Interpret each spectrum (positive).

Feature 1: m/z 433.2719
strong (>30%): 121.0650 [C8H9O+] 433.2710 [precursor]
medium (5-30%): 180.1017 374.3060 416.3154
weak (<5%): 81.0704 [C6H9+] 85.1016 [C6H13+] 95.0858 138.0916 141.1275 [C9H17O+] 149.0236 160.0757 392.3146
Identity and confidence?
Best ion formula, uncertain: C24H42KO4+. Another ion of the same compound would help confirm this. Eluted at 7.3 min.

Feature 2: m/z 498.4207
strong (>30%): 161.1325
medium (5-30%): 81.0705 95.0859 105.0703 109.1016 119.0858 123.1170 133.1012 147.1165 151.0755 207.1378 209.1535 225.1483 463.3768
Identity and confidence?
By mass alone: 161.1325 C12H17+, 151.0755 C9H11O2+, 147.1165 C11H15+, 133.1012 C10H13+, 123.1170 C9H15+, 119.0858 C9H11+, 109.1016 C8H13+, 105.0703 C8H9+, 95.0859 C7H11+. No confident formula. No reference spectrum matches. Eluted at 7.7 min.

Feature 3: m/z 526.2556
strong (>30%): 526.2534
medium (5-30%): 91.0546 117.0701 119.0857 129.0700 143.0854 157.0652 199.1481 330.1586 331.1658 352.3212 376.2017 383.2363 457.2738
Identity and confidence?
By mass alone: 143.0854 C11H11+, 129.0700 C10H9+, 119.0857 C9H11+, 117.0701 C9H9+, 91.0546 C7H7+. Often a marker: 91.0546 (benzyl or tropylium); isomers are possible. No confident formula. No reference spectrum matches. Eluted at 7.3 min.

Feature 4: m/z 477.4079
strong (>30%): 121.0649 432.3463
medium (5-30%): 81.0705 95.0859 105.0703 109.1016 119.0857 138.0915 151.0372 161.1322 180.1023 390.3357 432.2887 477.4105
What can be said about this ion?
By mass alone: 161.1322 C12H17+, 138.0915 C8H12NO+, 121.0649 C8H9O+, 119.0857 C9H11+, 109.1016 C8H13+, 105.0703 C8H9+, 95.0859 C7H11+. No confident formula. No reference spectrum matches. Eluted at 7.9 min.

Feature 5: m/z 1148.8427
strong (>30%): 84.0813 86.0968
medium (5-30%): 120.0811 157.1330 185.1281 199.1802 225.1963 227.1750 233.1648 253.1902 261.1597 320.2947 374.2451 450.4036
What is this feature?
By mass alone: 120.0811 C8H10N+, 86.0968 C5H12N+, 84.0813 C5H10N+. Often a marker: 86.0968 (leucine or isoleucine immonium), 84.0813 (lysine or pipecolate immonium); isomers are possible. No confident formula. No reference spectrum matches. Eluted at 7.7 min.

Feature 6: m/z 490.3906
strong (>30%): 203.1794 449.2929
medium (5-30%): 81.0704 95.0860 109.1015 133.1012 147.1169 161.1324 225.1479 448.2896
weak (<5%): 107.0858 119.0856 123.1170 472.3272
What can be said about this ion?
By mass alone: 161.1324 C12H17+, 147.1169 C11H15+, 133.1012 C10H13+, 109.1015 C8H13+, 95.0860 C7H11+, 81.0704 C6H9+. No confident formula. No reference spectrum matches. Eluted at 7.4 min.

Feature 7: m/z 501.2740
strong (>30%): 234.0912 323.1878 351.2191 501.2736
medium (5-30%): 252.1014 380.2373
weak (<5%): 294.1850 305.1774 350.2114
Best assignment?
Ranked ion formulas (unconfirmed): C31H37N2O4+ (94% of fragment height). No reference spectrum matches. Eluted at 7.2 min.

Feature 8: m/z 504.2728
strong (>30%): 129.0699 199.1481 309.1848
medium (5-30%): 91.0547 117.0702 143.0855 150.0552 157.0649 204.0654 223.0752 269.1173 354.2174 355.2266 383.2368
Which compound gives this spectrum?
By mass alone: 143.0855 C11H11+, 129.0699 C10H9+, 117.0702 C9H9+, 91.0547 C7H7+. No confident formula. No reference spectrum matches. Eluted at 7.3 min.

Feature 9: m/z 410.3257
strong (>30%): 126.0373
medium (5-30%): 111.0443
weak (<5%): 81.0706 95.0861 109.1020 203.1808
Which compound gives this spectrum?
Best ion formula, uncertain: C24H44NO4+. This scan alone may not settle the call. Eluted at 7.2 min.

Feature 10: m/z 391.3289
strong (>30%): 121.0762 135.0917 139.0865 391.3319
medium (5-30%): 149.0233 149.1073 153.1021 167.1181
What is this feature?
By mass alone: 167.1181 C9H15N2O+, 153.1021 C8H13N2O+, 149.1073 C9H13N2+, 139.0865 C7H11N2O+, 135.0917 C8H11N2+, 121.0762 C7H9N2+. No confident formula. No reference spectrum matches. Eluted at 8.3 min.

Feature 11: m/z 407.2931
strong (>30%): 91.0547 [C7H7+] 109.1014 [C8H13+] 117.0701 [C9H9+] 151.0865
medium (5-30%): 81.0704 [C6H9+] 95.0859 [C7H11+] 105.0701 [C8H9+] 129.0698 [C10H9+] 131.0856 [C10H11+] 147.1167 [C11H15+] 155.0853 [C12H11+] 167.0855 [C13H11+] 361.2885 [C27H37+ loss of CH2O2] 389.2814
Best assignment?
Best ion formula, uncertain: C28H39O2+. Eluted at 7.5 min.

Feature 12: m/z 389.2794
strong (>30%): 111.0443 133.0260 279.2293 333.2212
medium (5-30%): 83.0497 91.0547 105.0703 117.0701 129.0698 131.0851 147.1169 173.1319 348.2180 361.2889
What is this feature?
By mass alone: 173.1319 C13H17+, 147.1169 C11H15+, 131.0851 C10H11+, 129.0698 C10H9+, 117.0701 C9H9+, 111.0443 C6H7O2+, 105.0703 C8H9+, 91.0547 C7H7+, 83.0497 C5H7O+. Often a marker: 91.0547 (benzyl or tropylium); isomers are possible. No confident formula. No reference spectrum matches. Eluted at 7.5 min.

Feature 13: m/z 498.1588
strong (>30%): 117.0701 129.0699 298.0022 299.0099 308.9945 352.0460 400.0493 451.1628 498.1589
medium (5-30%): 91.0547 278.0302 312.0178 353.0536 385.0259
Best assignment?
By mass alone: 129.0699 C10H9+, 117.0701 C9H9+, 91.0547 C7H7+. Often a marker: 91.0547 (benzyl or tropylium); isomers are possible. Ranked ion formulas (unconfirmed): C26H28NO7S+ (96% of fragment height). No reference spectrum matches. Eluted at 7.4 min.

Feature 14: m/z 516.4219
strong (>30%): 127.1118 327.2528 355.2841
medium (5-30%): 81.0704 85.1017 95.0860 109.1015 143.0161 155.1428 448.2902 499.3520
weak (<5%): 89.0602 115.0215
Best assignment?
By mass alone: 155.1428 C10H19O+, 127.1118 C8H15O+, 109.1015 C8H13+, 95.0860 C7H11+, 85.1017 C6H13+, 81.0704 C6H9+. No confident formula. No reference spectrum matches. Eluted at 7.5 min.

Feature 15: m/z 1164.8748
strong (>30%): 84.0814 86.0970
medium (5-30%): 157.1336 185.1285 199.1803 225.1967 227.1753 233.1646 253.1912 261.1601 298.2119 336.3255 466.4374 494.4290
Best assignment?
By mass alone: 157.1336 C8H17N2O+, 86.0970 C5H12N+, 84.0814 C5H10N+. Often a marker: 86.0970 (leucine or isoleucine immonium), 84.0814 (lysine or pipecolate immonium); isomers are possible. No confident formula. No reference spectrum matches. Eluted at 8.6 min.

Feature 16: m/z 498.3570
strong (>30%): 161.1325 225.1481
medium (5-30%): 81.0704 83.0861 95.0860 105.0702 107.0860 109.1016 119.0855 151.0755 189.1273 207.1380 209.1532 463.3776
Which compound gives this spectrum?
Ranked ion formulas (unconfirmed): C31H48NO4+ (92% of fragment height). Under C31H48NO4+: assigned ions: 225.1481 C13H21O3+, 209.1532 C13H21O2+, 207.1380 C13H19O2+, 189.1273 C13H17O+, 161.1325 C12H17+, 151.0755 C9H11O2+, 119.0855 C9H11+, 109.1016 C8H13+, 107.0860 C8H11+, 105.0702 C8H9+, 95.0860 C7H11+, 83.0861 C6H11+, 81.0704 C6H9+. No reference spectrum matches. Eluted at 7.7 min.

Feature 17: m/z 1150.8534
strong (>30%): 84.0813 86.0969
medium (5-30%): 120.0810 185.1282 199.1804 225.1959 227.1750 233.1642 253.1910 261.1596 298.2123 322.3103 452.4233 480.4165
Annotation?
By mass alone: 120.0810 C8H10N+, 86.0969 C5H12N+, 84.0813 C5H10N+. Often a marker: 86.0969 (leucine or isoleucine immonium), 84.0813 (lysine or pipecolate immonium); isomers are possible. No confident formula. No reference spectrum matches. Eluted at 8.2 min.

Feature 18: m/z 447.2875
strong (>30%): 149.0233 [C8H5O3+] 447.2875 [precursor]
medium (5-30%): 85.1017 [C6H13+] 89.0602 105.0009 121.0649 [C8H9O+] 133.0860 167.0341 406.2338 430.3306
weak (<5%): 95.0859 [C7H11+] 177.1125 209.1172 [C12H17O3+] 388.3214
Identity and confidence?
Best ion formula, uncertain: C28H40NaO3+. Another ion of the same compound would help confirm this. Eluted at 7.6 min.

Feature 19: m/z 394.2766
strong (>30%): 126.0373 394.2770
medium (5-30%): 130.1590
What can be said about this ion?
Ranked ion formulas (unconfirmed): C23H40NO2S+ (94% of fragment height). If right, neutral C23H39NO2S, [M+H]+. Under C23H40NO2S+: main product ions: 130.1590 C8H20N+, 126.0373 C6H8NS+. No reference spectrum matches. Eluted at 7.9 min.

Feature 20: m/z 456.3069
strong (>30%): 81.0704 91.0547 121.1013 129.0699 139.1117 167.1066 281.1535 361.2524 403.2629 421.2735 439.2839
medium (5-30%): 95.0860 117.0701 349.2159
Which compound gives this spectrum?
By mass alone: 139.1117 C9H15O+, 129.0699 C10H9+, 121.1013 C9H13+, 117.0701 C9H9+, 95.0860 C7H11+, 91.0547 C7H7+, 81.0704 C6H9+. Often a marker: 91.0547 (benzyl or tropylium); isomers are possible. No confident formula. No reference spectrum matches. Eluted at 7.3 min.

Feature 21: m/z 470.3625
strong (>30%): 91.0546 [C7H7+] 361.2885 [C27H37+ loss of C3H11NO3] 389.2842 [C28H37O+ loss of C2H11NO2] 407.2947 [C28H39O2+ loss of C2H9NO]
medium (5-30%): 81.0705 [C6H9+] 95.0858 [C7H11+] 105.0703 [C8H9+] 109.1015 [C8H13+] 117.0700 [C9H9+] 129.0702 [C10H9+] 147.1169 [C11H15+] 281.1537 333.2207 335.2365
Annotation?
Best ion formula, uncertain: C30H48NO3+. Eluted at 7.4 min.

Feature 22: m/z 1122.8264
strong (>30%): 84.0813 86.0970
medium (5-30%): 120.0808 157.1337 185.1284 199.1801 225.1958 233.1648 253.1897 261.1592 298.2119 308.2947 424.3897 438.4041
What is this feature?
By mass alone: 157.1337 C8H17N2O+, 120.0808 C8H10N+, 86.0970 C5H12N+, 84.0813 C5H10N+. Often a marker: 86.0970 (leucine or isoleucine immonium), 84.0813 (lysine or pipecolate immonium); isomers are possible. No confident formula. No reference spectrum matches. Eluted at 7.7 min.

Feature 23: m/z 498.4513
strong (>30%): 175.1480 [C13H19+] 193.1587 [C13H21O+] 457.3187
medium (5-30%): 81.0705 [C6H9+] 95.0859 [C7H11+] 109.1014 [C8H13+] 126.0222 133.1011 [C10H13+] 151.1482 [C11H19+] 211.1690 [C13H23O2+] 337.2533 355.2621 462.2675 480.2762
Which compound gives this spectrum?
Likely formula C30H56O4 ([M+NH4]+, ion C30H60NO4+). Eluted at 8.7 min.

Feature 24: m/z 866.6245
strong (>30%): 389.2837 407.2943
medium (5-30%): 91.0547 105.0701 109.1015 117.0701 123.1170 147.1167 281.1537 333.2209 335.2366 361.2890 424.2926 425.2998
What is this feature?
By mass alone: 147.1167 C11H15+, 123.1170 C9H15+, 117.0701 C9H9+, 109.1015 C8H13+, 105.0701 C8H9+, 91.0547 C7H7+. Often a marker: 91.0547 (benzyl or tropylium); isomers are possible. No confident formula. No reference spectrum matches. Eluted at 7.4 min.

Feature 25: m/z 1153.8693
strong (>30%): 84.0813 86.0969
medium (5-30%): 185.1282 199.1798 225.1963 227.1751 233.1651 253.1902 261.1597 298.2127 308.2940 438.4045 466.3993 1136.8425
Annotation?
By mass alone: 86.0969 C5H12N+, 84.0813 C5H10N+. Often a marker: 86.0969 (leucine or isoleucine immonium), 84.0813 (lysine or pipecolate immonium); isomers are possible. No confident formula. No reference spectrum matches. Eluted at 7.9 min.

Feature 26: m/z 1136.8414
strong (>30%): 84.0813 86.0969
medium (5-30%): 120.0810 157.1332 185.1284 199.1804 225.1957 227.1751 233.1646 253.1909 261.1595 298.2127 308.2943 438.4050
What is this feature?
By mass alone: 157.1332 C8H17N2O+, 120.0810 C8H10N+, 86.0969 C5H12N+, 84.0813 C5H10N+. Often a marker: 86.0969 (leucine or isoleucine immonium), 84.0813 (lysine or pipecolate immonium); isomers are possible. No confident formula. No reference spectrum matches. Eluted at 7.8 min.

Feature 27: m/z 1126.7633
strong (>30%): 84.0813 [C5H10N+] 86.0969 [C5H12N+] 232.1699 [C15H22NO+] 315.2429 [C20H31N2O+]
medium (5-30%): 185.1281 [C9H17N2O2+] 199.1805 [C11H23N2O+] 233.1650 [C14H21N2O+] 253.1908 [C14H25N2O2+] 261.1601 [C15H21N2O2+] 298.2134 371.2312 428.3270 [C26H42N3O2+] 439.2946 [C27H39N2O3+] 1126.7660 [precursor]
Identity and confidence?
Best ion formula, uncertain: C52H100N15O12+. Eluted at 7.3 min.

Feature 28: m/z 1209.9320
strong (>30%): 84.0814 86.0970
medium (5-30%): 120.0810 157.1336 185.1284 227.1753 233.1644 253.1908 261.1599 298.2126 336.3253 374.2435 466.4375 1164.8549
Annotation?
By mass alone: 157.1336 C8H17N2O+, 120.0810 C8H10N+, 86.0970 C5H12N+, 84.0814 C5H10N+. Often a marker: 86.0970 (leucine or isoleucine immonium), 84.0814 (lysine or pipecolate immonium); isomers are possible. No confident formula. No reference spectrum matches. Eluted at 8.6 min.

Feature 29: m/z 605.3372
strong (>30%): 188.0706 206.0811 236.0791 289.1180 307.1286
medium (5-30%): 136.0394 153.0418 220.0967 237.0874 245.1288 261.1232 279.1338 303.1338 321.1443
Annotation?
Ranked ion formulas (unconfirmed): C31H49N4O6S+ (97% of fragment height). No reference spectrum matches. Eluted at 7.2 min.

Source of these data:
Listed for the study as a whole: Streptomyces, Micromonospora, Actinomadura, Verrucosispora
Acquired on: Q Exactive
Run details: time: 7 days; material: bacterial culture crude extract; extract: ethyl acetate; method: Q Exactive, C18, positive mode; medium: medium A1; strain: PTE-040
Study: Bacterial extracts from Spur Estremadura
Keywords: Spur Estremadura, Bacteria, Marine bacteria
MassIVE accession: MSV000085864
